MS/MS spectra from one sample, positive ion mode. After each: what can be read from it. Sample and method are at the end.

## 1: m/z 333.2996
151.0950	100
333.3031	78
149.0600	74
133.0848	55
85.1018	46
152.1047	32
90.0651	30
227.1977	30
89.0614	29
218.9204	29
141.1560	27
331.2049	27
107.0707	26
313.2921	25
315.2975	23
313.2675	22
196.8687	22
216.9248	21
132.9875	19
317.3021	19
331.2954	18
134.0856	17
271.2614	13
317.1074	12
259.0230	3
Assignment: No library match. Tentative formulas, best first: C19H41O4+ (38% of fragment height). Neutral losses: HF to 313.2921. Fragments with one fitting formula: 85.1018 C6H13+. Elutes at 7.3 min.

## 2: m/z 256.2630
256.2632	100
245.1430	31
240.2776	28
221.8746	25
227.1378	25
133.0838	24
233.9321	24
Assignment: Ion formula probably C16H34NO+. A better scan would help confirm this. Elutes at 7.3 min.

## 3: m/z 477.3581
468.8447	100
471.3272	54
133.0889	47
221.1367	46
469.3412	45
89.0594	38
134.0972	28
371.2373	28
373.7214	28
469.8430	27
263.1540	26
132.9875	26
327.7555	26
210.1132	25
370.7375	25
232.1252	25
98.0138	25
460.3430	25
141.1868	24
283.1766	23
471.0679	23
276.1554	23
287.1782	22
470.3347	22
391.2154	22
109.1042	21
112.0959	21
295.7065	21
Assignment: Ion formula probably C29H49O5+. A better scan would help confirm this. Much of the strong signal is not assigned to this ion. Elutes at 7.4 min.

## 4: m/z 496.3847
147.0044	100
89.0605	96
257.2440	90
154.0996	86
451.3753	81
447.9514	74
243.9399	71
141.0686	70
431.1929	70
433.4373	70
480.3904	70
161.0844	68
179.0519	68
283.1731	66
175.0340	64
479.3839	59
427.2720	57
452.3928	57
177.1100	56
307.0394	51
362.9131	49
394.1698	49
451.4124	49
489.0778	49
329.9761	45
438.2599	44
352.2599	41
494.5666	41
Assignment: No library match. No formula scored well. Neutral losses: CO2 to 452.3928. Fragments with one fitting formula: 89.0605 C4H9O2+. Possible markers: 89.0605 (polyethylene glycol unit). Elutes at 7.4 min.

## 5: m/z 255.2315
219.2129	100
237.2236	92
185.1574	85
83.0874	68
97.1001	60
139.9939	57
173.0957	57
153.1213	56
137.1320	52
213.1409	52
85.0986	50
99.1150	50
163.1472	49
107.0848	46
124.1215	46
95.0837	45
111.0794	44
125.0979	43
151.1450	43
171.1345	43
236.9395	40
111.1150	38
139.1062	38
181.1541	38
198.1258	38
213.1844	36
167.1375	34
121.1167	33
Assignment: Composition C16H31O2+; not identified further. Much of the strong signal is not assigned to this ion. Elutes at 7.5 min.

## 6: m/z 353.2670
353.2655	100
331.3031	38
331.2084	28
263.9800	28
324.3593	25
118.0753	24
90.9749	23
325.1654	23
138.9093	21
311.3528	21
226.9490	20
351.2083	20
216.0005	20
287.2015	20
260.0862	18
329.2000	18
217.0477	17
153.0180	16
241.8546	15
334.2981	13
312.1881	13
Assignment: Composition C19H38NaO4+; not identified further. This ion alone may not settle the call. Much of the strong signal is not assigned to this ion. Elutes at 7.5 min.

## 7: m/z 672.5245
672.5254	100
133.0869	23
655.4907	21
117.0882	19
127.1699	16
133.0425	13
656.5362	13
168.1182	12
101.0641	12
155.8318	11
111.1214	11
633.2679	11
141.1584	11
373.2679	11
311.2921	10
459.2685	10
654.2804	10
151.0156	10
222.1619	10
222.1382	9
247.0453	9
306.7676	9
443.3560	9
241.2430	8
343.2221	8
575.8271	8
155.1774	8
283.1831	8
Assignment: Ion formula probably C34H74NO11+. A better scan would help confirm this. Elutes at 7.5 min.

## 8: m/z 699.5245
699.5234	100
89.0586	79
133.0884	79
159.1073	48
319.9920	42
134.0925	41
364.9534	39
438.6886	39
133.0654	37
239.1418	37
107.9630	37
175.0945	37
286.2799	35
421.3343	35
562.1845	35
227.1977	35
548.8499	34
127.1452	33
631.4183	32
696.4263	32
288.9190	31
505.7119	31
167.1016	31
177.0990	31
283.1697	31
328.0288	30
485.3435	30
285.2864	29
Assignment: Ion formula probably C36H75O12+. This ion alone may not settle the call. Much of the strong signal is not assigned to this ion. Elutes at 7.5 min.

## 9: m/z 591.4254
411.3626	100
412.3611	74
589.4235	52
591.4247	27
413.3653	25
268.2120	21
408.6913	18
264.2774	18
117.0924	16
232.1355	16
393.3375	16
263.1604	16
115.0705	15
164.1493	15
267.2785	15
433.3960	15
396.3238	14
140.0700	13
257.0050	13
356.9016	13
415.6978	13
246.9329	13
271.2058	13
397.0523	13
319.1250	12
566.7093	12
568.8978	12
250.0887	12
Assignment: Ion formula probably C35H59O7+. Much of the strong signal is not assigned to this ion. Elutes at 7.5 min.

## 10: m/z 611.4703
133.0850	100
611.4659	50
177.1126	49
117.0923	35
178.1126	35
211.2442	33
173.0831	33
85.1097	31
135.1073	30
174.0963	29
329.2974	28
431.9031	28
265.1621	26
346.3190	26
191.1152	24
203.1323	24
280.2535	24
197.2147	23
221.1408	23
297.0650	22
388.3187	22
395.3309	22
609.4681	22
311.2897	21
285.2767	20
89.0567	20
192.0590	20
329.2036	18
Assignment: Ion formula probably C32H67O10+. A better scan would help confirm this. Much of the strong signal is not assigned to this ion. Elutes at 7.5 min.

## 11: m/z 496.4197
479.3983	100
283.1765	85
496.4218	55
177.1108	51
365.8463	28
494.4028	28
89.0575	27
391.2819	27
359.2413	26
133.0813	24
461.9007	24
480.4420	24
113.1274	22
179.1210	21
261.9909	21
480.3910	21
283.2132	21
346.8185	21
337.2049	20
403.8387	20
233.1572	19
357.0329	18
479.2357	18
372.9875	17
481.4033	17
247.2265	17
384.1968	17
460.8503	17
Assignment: Ion formula probably C26H58NO7+. Much of the strong signal is not assigned to this ion. Elutes at 7.6 min.

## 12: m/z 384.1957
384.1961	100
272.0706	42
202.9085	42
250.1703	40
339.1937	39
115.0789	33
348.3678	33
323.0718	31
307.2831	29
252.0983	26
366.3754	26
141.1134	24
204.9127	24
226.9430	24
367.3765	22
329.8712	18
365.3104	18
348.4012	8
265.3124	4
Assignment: Composition C24H27NNaO2+; not identified further. This ion alone may not settle the call. Elutes at 7.6 min.

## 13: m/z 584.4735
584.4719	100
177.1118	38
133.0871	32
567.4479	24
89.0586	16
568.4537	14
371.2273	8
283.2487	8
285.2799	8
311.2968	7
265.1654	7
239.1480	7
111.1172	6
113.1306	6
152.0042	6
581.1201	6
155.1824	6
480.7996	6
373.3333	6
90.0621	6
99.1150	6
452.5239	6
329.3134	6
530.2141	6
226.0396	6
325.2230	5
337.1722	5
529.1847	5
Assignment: Ion formula probably C30H66NO9+. Elutes at 7.6 min.
Peak formulas, by exact mass: 584.4719: C30H66NO9+ precursor; 567.4479: C30H63O9+; 371.2273: C16H35O9+; 325.2230: C15H33O7+; 311.2968: C20H39O2+; 285.2799: C18H37O2+; 265.1654: C12H25O6+; 239.1480: C10H23O6+; 177.1118: C8H17O4+; 133.0871: C6H13O3+; 111.1172: C8H15+; 89.0586: C4H9O2+

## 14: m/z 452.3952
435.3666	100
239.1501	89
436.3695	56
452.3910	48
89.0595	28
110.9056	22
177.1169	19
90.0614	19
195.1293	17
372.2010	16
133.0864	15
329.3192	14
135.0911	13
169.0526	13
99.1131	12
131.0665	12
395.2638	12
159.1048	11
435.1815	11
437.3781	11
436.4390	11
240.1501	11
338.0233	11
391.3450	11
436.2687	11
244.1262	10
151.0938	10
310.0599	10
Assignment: Ion formula probably C24H54NO6+. Elutes at 7.6 min.

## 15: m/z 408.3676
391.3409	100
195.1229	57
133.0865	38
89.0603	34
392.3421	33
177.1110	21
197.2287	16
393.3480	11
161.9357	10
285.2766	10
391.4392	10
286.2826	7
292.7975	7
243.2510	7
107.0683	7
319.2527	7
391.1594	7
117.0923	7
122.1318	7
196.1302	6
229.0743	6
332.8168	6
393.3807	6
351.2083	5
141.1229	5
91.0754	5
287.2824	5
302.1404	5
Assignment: C22H50NO5+; most likely C22H46O5 as [M+NH4]+. No structure assigned. A better scan would help confirm this. Elutes at 7.6 min.
Chance of each structure for C22H46O5 [M+NH4]+: 2-[2-[2-(2-tetradecoxyethoxy)ethoxy]ethoxy]ethanol, CCCCCCCCCCCCCCOCCOCCOCCOCCO (0.24); other (0.76)
Peak formulas, by exact mass: 391.3409: C22H47O5+; 195.1229: C8H19O5+; 117.0923: C6H13O2+; 91.0754: C4H11O2+

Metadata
Organism: Homo sapiens
Mass spectrometer: maXis
Study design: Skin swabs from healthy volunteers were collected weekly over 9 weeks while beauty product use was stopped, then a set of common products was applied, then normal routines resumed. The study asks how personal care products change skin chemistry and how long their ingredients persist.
Run details: method: C18 positive ESI, maXis Q-TOF; clinical group: healthy; material: skin swab, Armpit; treatment: personal products before study; time: week 0.5
Title: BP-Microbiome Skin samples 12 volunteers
